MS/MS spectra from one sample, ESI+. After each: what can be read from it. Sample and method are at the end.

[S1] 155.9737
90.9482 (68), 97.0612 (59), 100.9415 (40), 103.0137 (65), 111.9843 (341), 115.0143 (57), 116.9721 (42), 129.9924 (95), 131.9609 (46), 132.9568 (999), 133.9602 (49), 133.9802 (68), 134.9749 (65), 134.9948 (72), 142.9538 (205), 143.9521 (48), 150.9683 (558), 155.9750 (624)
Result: Likely inorganic or metal-containing ion. Estimated probability 0.80. Eluted at 2.8 min.

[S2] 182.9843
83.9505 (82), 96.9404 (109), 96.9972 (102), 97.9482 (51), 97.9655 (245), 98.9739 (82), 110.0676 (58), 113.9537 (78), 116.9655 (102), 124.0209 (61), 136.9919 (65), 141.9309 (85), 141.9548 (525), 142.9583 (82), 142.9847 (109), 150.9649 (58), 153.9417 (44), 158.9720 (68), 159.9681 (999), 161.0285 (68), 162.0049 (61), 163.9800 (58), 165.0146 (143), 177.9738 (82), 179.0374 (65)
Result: Likely inorganic or metal-containing ion. This scan alone may not settle the call. Estimated probability 0.78. Eluted at 2.7 min.

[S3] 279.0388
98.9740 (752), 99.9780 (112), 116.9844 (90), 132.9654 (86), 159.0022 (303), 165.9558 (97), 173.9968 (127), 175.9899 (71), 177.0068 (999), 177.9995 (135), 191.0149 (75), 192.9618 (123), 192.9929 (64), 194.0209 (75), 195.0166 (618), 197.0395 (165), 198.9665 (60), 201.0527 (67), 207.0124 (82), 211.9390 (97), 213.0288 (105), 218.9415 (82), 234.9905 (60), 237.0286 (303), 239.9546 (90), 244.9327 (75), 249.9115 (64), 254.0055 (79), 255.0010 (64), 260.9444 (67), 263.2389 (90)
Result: Precursor loses C2H2O to 237.0286, C6H12O6 to 98.9740. Eluted at 2.8 min.

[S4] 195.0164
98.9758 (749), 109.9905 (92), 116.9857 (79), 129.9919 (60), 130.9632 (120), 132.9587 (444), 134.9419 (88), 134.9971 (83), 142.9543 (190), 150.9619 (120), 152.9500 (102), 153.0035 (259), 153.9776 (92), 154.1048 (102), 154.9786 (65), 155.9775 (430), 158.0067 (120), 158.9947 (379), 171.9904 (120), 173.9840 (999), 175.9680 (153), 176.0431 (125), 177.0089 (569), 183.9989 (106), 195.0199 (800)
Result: Likely inorganic or metal-containing ion. Estimated probability 0.80. Eluted at 2.7 min.

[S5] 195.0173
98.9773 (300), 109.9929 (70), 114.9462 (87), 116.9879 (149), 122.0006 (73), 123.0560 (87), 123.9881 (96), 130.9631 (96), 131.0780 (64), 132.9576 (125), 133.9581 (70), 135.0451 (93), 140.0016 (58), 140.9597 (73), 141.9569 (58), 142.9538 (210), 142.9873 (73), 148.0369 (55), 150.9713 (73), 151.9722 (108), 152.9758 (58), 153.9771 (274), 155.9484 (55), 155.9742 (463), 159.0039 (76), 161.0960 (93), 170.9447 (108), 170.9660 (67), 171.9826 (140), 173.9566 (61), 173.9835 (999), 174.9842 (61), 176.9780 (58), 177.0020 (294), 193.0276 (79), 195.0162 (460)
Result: Likely inorganic or metal-containing ion. This scan alone may not settle the call. Estimated probability 0.78. Eluted at 2.8 min.

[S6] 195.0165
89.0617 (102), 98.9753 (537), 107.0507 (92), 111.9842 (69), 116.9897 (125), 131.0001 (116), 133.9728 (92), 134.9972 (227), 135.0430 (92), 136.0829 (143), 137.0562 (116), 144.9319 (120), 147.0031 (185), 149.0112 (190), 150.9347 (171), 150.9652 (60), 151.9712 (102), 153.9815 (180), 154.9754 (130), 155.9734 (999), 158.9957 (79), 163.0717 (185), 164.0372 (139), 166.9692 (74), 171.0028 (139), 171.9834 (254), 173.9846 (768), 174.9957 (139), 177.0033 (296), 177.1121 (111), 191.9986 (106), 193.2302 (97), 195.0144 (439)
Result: Likely inorganic or metal-containing ion. This scan alone may not settle the call. Estimated probability 0.78. Eluted at 2.8 min.

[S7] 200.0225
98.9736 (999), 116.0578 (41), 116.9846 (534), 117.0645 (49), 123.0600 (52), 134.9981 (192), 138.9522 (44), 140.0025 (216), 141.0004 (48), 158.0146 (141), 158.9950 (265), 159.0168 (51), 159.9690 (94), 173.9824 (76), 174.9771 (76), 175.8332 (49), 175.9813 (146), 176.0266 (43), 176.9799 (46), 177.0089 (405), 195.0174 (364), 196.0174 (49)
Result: Reads as calcium adduct ion (CaC6H10NO4+). Estimated probability 0.97. Eluted at 2.8 min.

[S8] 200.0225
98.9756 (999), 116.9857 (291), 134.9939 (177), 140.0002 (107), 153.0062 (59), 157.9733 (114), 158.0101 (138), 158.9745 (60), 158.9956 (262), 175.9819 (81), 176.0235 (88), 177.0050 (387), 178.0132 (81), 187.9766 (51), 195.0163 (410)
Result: Reads as calcium adduct ion (CaC6H10NO4+). Estimated probability 0.97. Eluted at 2.8 min.

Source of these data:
Mass spectrometer: maXis
Study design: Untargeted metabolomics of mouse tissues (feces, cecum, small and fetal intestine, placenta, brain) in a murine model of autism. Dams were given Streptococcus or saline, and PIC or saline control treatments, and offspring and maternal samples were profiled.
Run type: blank
Data set: CalTech murine model autism study
Keywords: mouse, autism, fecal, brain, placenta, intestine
